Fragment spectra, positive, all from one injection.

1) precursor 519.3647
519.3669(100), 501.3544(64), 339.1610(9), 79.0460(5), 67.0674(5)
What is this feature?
Ion formula probably C29H52NaO6+. Confidence 0.59. Retention 7.8 min.
Fragment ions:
- 501.3544 C29H50NaO5+ loss of H2O
- 519.3669 precursor

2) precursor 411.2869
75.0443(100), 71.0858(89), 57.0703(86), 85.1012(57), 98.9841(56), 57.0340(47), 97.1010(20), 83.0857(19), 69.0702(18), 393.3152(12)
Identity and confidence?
Likely the lipid LPA O-17:0 (C20H43O6P, [M+H]+). Confidence 0.83. Retention 7.4 min.
Fragment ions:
- 57.0340 C3H5O+
- 57.0703 C4H9+
- 69.0702 C5H9+
- 71.0858 C5H11+
- 75.0443 C3H7O2+
- 83.0857 C6H11+
- 85.1012 C6H13+
- 97.1010 C7H13+
- 98.9841 H4O4P+

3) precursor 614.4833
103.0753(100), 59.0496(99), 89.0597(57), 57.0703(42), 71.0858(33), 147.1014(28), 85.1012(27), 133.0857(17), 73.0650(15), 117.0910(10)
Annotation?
Tentatively CCCCCCCCCCCCOCCOCCOCCOCCOCCOCCOCCOCCOCCOC or a related isomer (C31H64O10, [M+NH4]+). Class: Organooxygen compounds. Confidence 0.52. Retention 7.6 min.
Structure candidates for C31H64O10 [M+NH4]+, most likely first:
- CCCCCCCCCCCCOCCOCCOCCOCCOCCOCCOCCOCCOCCOC 0.52
- other 0.48
Fragment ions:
- 57.0703 C4H9+
- 59.0496 C3H7O+
- 71.0858 C5H11+
- 73.0650 C4H9O+
- 85.1012 C6H13+
- 89.0597 C4H9O2+
- 103.0753 C5H11O2+
- 117.0910 C6H13O2+
- 133.0857 C6H13O3+
- 147.1014 C7H15O3+

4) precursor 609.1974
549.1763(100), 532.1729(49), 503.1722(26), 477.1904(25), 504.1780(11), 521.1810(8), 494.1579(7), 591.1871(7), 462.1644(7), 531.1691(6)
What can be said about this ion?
Mass differences fit C2H4O2 to 549.1763. Ranked ion formulas (unconfirmed): C33H29N4O8+, score 0.30. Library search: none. Retention 7.3 min.

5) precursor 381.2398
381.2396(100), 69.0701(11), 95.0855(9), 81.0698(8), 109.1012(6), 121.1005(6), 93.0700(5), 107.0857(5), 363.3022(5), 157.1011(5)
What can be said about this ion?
Ion formula probably C23H34NaO3+. This ion alone may not settle the call. Confidence 0.86. Retention 7.2 min.
Fragment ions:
- 69.0701 C5H9+
- 81.0698 C6H9+
- 93.0700 C7H9+
- 95.0855 C7H11+
- 107.0857 C8H11+
- 109.1012 C8H13+
- 121.1005 C9H13+
- 157.1011 C12H13+
- 381.2396 precursor

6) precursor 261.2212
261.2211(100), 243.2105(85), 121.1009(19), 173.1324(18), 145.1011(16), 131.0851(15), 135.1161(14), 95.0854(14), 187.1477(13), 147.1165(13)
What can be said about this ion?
Tentatively the lipid FA 18:3 (C18H30O2, [M+H-H2O]+). Confidence 0.53. Retention 7.6 min.
Fragment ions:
- 95.0854 C7H11+
- 121.1009 C9H13+
- 131.0851 C10H11+
- 135.1161 C10H15+
- 145.1011 C11H13+
- 147.1165 C11H15+
- 173.1324 C13H17+ loss of C5H12O
- 187.1477 C14H19+ loss of C4H10O
- 243.2105 C18H27+ loss of H2O
- 261.2211 precursor

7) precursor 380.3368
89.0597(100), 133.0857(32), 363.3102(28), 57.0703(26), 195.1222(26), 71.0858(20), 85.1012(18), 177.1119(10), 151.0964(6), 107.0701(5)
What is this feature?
Likely 3,6,9,12-Tetraoxatetracosan-1-ol, CCCCCCCCCCCCOCCOCCOCCOCCO or a close isomer (C20H42O5, [M+NH4]+). Class: Organooxygen compounds. Confidence 0.70. Retention 7.2 min.
Structure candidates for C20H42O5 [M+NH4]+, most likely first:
- 3,6,9,12-Tetraoxatetracosan-1-ol, CCCCCCCCCCCCOCCOCCOCCOCCO 0.70
- 2-[2-[2-[2-(5-methylundecoxy)ethoxy]ethoxy]ethoxy]ethanol, CCCCCCC(C)CCCCOCCOCCOCCOCCO 0.05
- other 0.25
Fragment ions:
- 57.0703 C4H9+
- 71.0858 C5H11+
- 85.1012 C6H13+
- 107.0701 C4H11O3+
- 151.0964 C6H15O4+
- 195.1222 C8H19O5+
- 363.3102 C20H43O5+ loss of NH3

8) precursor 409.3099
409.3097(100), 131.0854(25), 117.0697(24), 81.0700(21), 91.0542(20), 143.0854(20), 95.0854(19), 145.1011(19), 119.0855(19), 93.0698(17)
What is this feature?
Ion formula C28H41O2+; adduct and structure open. A better scan would help confirm this. Confidence 0.96. Retention 7.7 min.
Fragment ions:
- 81.0700 C6H9+
- 91.0542 C7H7+
- 93.0698 C7H9+
- 95.0854 C7H11+
- 117.0697 C9H9+
- 119.0855 C9H11+
- 131.0854 C10H11+
- 143.0854 C11H11+
- 145.1011 C11H13+
- 409.3097 precursor

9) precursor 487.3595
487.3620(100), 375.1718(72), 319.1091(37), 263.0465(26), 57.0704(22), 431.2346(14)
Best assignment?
Ion formula C25H52NaO7+; adduct and structure open. This ion alone may not settle the call. Retention 7.3 min.

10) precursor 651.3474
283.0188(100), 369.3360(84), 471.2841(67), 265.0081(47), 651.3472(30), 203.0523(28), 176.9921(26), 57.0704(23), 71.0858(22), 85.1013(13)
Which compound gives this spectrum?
Likely the lipid LPI 20:0 (C29H57O12P, [M+Na]+). Confidence 0.77. Retention 7.3 min.
Fragment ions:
- 57.0704 C4H9+
- 71.0858 C5H11+
- 85.1013 C6H13+
- 176.9921 C3H7NaO5P+
- 203.0523 C6H12NaO6+
- 265.0081 C6H11NaO8P+
- 283.0188 C6H13NaO9P+
- 369.3360 C23H45O3+
- 471.2841 C23H45NaO6P+
- 651.3472 precursor

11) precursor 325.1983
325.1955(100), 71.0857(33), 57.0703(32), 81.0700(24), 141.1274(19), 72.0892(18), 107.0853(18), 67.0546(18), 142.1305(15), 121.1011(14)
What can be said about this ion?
Small ions: 141.1274 C9H17O+, 121.1011 C9H13+, 107.0853 C8H11+, 81.0700 C6H9+, 71.0857 C5H11+, 67.0546 C5H7+, 57.0703 C4H9+. No confident formula. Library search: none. Retention 7.3 min.

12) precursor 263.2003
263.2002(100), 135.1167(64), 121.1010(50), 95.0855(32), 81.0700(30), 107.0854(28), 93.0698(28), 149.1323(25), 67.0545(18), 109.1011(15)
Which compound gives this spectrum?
Tentatively the lipid FA 17:3;O (C17H28O3, [M+H-H2O]+). Confidence 0.56. Retention 7.2 min.
Fragment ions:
- 67.0545 C5H7+
- 81.0700 C6H9+
- 93.0698 C7H9+
- 95.0855 C7H11+
- 107.0854 C8H11+
- 109.1011 C8H13+
- 121.1010 C9H13+
- 135.1167 C10H15+
- 149.1323 C11H17+
- 263.2002 precursor

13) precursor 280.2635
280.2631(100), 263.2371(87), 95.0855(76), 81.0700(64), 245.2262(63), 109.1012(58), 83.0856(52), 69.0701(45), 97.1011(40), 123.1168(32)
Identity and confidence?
Tentatively the lipid FA 18:2 amide (C18H33NO, [M+H]+). Confidence 0.66. Retention 7.4 min.
Fragment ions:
- 69.0701 C5H9+
- 81.0700 C6H9+
- 83.0856 C6H11+
- 95.0855 C7H11+
- 97.1011 C7H13+
- 109.1012 C8H13+
- 123.1168 C9H15+
- 245.2262 C18H29+ loss of H2O + NH3
- 263.2371 C18H31O+ loss of NH3
- 280.2631 precursor

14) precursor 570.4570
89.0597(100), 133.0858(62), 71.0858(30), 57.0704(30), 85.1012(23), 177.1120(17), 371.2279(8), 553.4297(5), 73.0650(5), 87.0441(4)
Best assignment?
Tentatively CCCCCCCCCCCCCOCCOCCOCCOCCOCCOCCOCCOCCO or a related isomer (C29H60O9, [M+NH4]+). Class: Organooxygen compounds. Confidence 0.52. Retention 7.2 min.
Structure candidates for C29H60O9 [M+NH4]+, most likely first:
- CCCCCCCCCCCCCOCCOCCOCCOCCOCCOCCOCCOCCO 0.41
- CC(C)CCCCCCCCCCOCCOCCOCCOCCOCCOCCOCCOCCO 0.10
- other 0.49
Fragment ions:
- 57.0704 C4H9+
- 71.0858 C5H11+
- 73.0650 C4H9O+
- 85.1012 C6H13+
- 87.0441 C4H7O2+
- 89.0597 C4H9O2+
- 133.0858 C6H13O3+
- 177.1120 C8H17O4+
- 371.2279 C16H35O9+
- 553.4297 C29H61O9+ loss of NH3

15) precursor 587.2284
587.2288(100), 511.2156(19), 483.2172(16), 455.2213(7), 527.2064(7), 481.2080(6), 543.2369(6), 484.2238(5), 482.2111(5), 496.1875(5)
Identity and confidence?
Likely formula C35H30N4O5 ([M+H]+, ion C35H31N4O5+). Retention 7.3 min.

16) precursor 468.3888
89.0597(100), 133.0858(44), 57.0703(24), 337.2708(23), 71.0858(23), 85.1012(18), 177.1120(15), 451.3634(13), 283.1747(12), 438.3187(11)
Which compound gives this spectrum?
Tentatively Hexaethylene glycol monododecyl ether, CCCCCCCCCCCCOCCOCCOCCOCCOCCOCCO or a related isomer (C24H50O7, [M+NH4]+). Class: Organooxygen compounds. Confidence 0.56. Retention 7.2 min.
Structure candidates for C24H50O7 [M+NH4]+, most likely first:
- Hexaethylene glycol monododecyl ether, CCCCCCCCCCCCOCCOCCOCCOCCOCCOCCO 0.56
- other 0.44
Fragment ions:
- 57.0703 C4H9+
- 71.0858 C5H11+
- 85.1012 C6H13+
- 283.1747 C12H27O7+
- 451.3634 C24H51O7+ loss of NH3

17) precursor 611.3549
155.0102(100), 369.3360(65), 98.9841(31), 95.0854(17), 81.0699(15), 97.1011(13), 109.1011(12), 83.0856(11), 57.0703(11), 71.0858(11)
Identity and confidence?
Small ions: 109.1011 C8H13+, 97.1011 C7H13+, 95.0854 C7H11+, 83.0856 C6H11+, 81.0699 C6H9+, 71.0858 C5H11+, 57.0703 C4H9+. Ranked ion formulas (unconfirmed): C29H56O11P+, score 0.34; C34H52NaO8+, score 0.13. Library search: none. Retention 7.2 min.

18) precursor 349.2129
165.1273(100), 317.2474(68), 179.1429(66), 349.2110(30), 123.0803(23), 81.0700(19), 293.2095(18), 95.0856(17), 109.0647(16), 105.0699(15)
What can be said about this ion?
Small ions: 165.1273 C11H17O+, 123.0803 C8H11O+, 109.0647 C7H9O+, 105.0699 C8H9+, 95.0856 C7H11+, 81.0700 C6H9+. No confident formula. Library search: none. Retention 7.7 min.

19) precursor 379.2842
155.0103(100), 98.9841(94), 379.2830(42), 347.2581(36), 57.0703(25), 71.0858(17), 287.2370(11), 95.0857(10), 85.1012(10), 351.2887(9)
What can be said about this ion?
Ion formula C23H39O4+; adduct and structure open. A better scan would help confirm this. Much of the strong signal is not assigned to this ion. Retention 7.4 min.

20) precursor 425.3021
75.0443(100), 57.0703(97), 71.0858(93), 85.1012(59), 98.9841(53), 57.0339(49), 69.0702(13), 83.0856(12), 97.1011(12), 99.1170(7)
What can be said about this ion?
Tentatively the lipid LPA O-18:0 (C21H45O6P, [M+H]+). Confidence 0.53. Retention 7.8 min.
Fragment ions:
- 57.0339 C3H5O+
- 57.0703 C4H9+
- 69.0702 C5H9+
- 71.0858 C5H11+
- 75.0443 C3H7O2+
- 83.0856 C6H11+
- 85.1012 C6H13+
- 97.1011 C7H13+
- 98.9841 H4O4P+
- 99.1170 C7H15+

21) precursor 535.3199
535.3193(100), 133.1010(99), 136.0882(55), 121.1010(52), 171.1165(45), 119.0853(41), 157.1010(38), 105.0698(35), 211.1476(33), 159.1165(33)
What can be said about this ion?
Small ions: 171.1165 C13H15+, 159.1165 C12H15+, 157.1010 C12H13+, 133.1010 C10H13+, 121.1010 C9H13+, 119.0853 C9H11+, 105.0698 C8H9+. Ranked ion formulas (unconfirmed): C37H43O3+, score 0.50; C29H47N2O5S+, score 0.47. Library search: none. Retention 7.5 min.

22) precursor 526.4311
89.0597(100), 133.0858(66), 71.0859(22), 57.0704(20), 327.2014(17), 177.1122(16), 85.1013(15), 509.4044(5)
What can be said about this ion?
Tentatively CCCCCCCCCCCCCOCCOCCOCCOCCOCCOCCOCCO or a related isomer (C27H56O8, [M+NH4]+). Class: Organooxygen compounds. Confidence 0.69. Retention 7.4 min.
Structure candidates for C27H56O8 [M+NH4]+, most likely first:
- CCCCCCCCCCCCCOCCOCCOCCOCCOCCOCCOCCO 0.69
- CC(C)CCCCCCCCCCOCCOCCOCCOCCOCCOCCOCCO 0.04
- other 0.27
Fragment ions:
- 57.0704 C4H9+
- 71.0859 C5H11+
- 85.1013 C6H13+
- 327.2014 C14H31O8+
- 509.4044 C27H57O8+ loss of NH3

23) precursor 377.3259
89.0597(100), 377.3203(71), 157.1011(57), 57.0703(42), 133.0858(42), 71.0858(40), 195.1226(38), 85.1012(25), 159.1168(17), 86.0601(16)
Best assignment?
Small ions: 159.1168 C12H15+, 157.1011 C12H13+, 133.0858 C6H13O3+, 89.0597 C4H9O2+, 86.0601 C4H8NO+, 85.1012 C6H13+, 71.0858 C5H11+, 57.0703 C4H9+. Often a marker: 133.0858 (polyethylene glycol unit), 89.0597 (polyethylene glycol unit); isomers are possible. No confident formula. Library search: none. Retention 7.3 min.

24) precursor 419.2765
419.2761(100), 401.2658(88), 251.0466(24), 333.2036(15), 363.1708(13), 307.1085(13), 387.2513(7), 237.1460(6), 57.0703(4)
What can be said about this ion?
Likely formula C23H40O5 ([M+Na]+, ion C23H40NaO5+). Class: Fatty Acyls. Confidence 0.84. Retention 7.5 min.
Structure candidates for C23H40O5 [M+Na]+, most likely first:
- CCCCC(O)C(C)(C)C=CC1C(O)CC(=O)C1CCCCCCC(=O)OC 0.09
- CCCCC(C)CC(O)C=CC1C(O)CC(=O)C1CCCCCCC(=O)OC 0.09
- CCCCC(O)(CC)CC=CC1C(O)CC(=O)C1CCCCCCC(=O)OC 0.07
- other 0.75
Fragment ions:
- 57.0703 C4H9+
- 237.1460 C12H22NaO3+
- 333.2036 C18H30NaO4+ loss of C5H10O
- 387.2513 C22H36NaO4+ loss of CH4O
- 401.2658 C23H38NaO4+ loss of H2O
- 419.2761 precursor

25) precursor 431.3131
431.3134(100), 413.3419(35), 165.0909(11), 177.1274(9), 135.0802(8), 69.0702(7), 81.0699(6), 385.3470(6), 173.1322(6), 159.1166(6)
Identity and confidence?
Ion formula probably C25H44NaO4+. This ion alone may not settle the call. Confidence 0.69. Retention 7.7 min.
Fragment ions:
- 69.0702 C5H9+
- 81.0699 C6H9+
- 135.0802 C9H11O+
- 159.1166 C12H15+
- 165.0909 C10H13O2+
- 173.1322 C13H17+
- 177.1274 C12H17O+
- 431.3134 precursor

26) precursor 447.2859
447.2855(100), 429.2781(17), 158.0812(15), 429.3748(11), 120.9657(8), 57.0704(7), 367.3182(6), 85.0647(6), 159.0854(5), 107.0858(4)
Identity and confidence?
Ion formula probably C21H45NaO6P+. A better scan would help confirm this. Retention 7.7 min.

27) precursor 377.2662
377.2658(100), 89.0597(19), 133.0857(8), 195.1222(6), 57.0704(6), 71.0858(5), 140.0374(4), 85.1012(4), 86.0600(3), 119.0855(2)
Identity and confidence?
Ion formula probably C21H38NaO4+. This ion alone may not settle the call. Confidence 0.64. Retention 7.5 min.
Fragment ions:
- 57.0704 C4H9+
- 71.0858 C5H11+
- 85.1012 C6H13+
- 119.0855 C9H11+
- 377.2658 precursor

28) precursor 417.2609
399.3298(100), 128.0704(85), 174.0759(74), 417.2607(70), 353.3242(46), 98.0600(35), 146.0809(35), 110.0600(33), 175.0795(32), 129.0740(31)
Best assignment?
Ion formula probably C21H33N6O3+. Confidence 0.56. Retention 7.7 min.
Structure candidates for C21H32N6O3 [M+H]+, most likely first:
- efegatran, CNC(Cc1ccccc1)C(=O)N1CCCC1C(=O)NC(C=O)CCCN=C(N)N 0.46
- other 0.54
Fragment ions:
- 98.0600 C5H8NO+
- 110.0600 C6H8NO+
- 128.0704 C6H10NO2+
- 146.0809 C6H12NO3+
- 417.2607 precursor

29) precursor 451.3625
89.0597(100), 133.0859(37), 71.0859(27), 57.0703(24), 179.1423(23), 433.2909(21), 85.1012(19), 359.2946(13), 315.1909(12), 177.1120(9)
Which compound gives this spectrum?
Tentatively Hexaethylene glycol monododecyl ether, CCCCCCCCCCCCOCCOCCOCCOCCOCCOCCO or a related isomer (C24H50O7, [M+H]+). Class: Organooxygen compounds. Confidence 0.53. Retention 7.2 min.
Structure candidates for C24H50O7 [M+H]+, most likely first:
- Hexaethylene glycol monododecyl ether, CCCCCCCCCCCCOCCOCCOCCOCCOCCOCCO 0.53
- other 0.47
Fragment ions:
- 57.0703 C4H9+
- 71.0859 C5H11+
- 85.1012 C6H13+
- 179.1423 C12H19O+

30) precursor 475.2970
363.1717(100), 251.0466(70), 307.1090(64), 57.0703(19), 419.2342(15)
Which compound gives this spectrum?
Tentatively bis(2,4-ditert-butylphenyl) hydrogen phosphate, CC(C)(C)c1ccc(OP(=O)(O)Oc2ccc(C(C)(C)C)cc2C(C)(C)C)c(C(C)(C)C)c1 (C28H43O4P, [M+H]+). Class: Organic phosphoric acids and derivatives. Confidence 0.59. Retention 7.5 min.
Structure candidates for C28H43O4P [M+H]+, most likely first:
- bis(2,4-ditert-butylphenyl) hydrogen phosphate, CC(C)(C)c1ccc(OP(=O)(O)Oc2ccc(C(C)(C)C)cc2C(C)(C)C)c(C(C)(C)C)c1 0.59
- other 0.41
Fragment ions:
- 57.0703 C4H9+
- 251.0466 C12H12O4P+
- 307.1090 C16H20O4P+
- 363.1717 C20H28O4P+
- 419.2342 C24H36O4P+ loss of C4H8

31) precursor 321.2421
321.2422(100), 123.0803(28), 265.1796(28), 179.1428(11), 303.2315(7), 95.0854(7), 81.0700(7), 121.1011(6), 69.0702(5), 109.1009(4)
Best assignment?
Tentatively the lipid FA 20:4;O (C20H32O3, [M+H]+). Confidence 0.51. Retention 7.8 min.
Fragment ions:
- 69.0702 C5H9+
- 81.0700 C6H9+
- 95.0854 C7H11+
- 109.1009 C8H13+
- 121.1011 C9H13+
- 123.0803 C8H11O+
- 179.1428 C12H19O+
- 265.1796 C16H25O3+ loss of C4H8
- 303.2315 C20H31O2+ loss of H2O
- 321.2422 precursor

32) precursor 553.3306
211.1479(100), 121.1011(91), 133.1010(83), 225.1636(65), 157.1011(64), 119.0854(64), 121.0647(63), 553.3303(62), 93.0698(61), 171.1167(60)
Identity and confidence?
Ranked ion formulas (unconfirmed): C37H45O4+, score 0.77. The first would be C37H44O4 as [M+H]+. Under C37H45O4+: fragments: 225.1636 C17H21+, 211.1479 C16H19+, 171.1167 C13H15+, 157.1011 C12H13+, 133.1010 C10H13+, 121.1011 C9H13+, 121.0647 C8H9O+, 119.0854 C9H11+, 93.0698 C7H9+. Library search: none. Retention 7.5 min.

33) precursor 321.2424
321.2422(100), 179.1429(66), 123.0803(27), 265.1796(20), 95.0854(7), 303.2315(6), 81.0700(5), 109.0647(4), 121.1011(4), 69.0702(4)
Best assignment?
Tentatively the lipid FA 20:4;O (C20H32O3, [M+H]+). Confidence 0.53. Retention 7.4 min.
Fragment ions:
- 69.0702 C5H9+
- 81.0700 C6H9+
- 95.0854 C7H11+
- 109.0647 C7H9O+
- 121.1011 C9H13+
- 123.0803 C8H11O+
- 179.1429 C12H19O+
- 265.1796 C16H25O3+ loss of C4H8
- 303.2315 C20H31O2+ loss of H2O
- 321.2422 precursor

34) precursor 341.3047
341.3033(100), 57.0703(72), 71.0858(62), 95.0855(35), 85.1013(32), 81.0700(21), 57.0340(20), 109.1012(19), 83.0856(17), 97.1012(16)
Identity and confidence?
Likely the lipid MG 18:0 (C21H42O4, [M+H-H2O]+). Confidence 0.89. Retention 7.4 min.
Fragment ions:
- 57.0340 C3H5O+
- 57.0703 C4H9+
- 71.0858 C5H11+
- 81.0700 C6H9+
- 83.0856 C6H11+
- 85.1013 C6H13+
- 95.0855 C7H11+
- 97.1012 C7H13+
- 109.1012 C8H13+
- 341.3033 precursor

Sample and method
Source given for the study: environmental samples
Mass spectrometer: Q Exactive
Study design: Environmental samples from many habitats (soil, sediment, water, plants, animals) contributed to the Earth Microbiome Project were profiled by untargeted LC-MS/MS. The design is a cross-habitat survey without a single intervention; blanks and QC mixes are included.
Sample: method: C18 reversed-phase, positive mode, Q Exactive DDA
Dataset: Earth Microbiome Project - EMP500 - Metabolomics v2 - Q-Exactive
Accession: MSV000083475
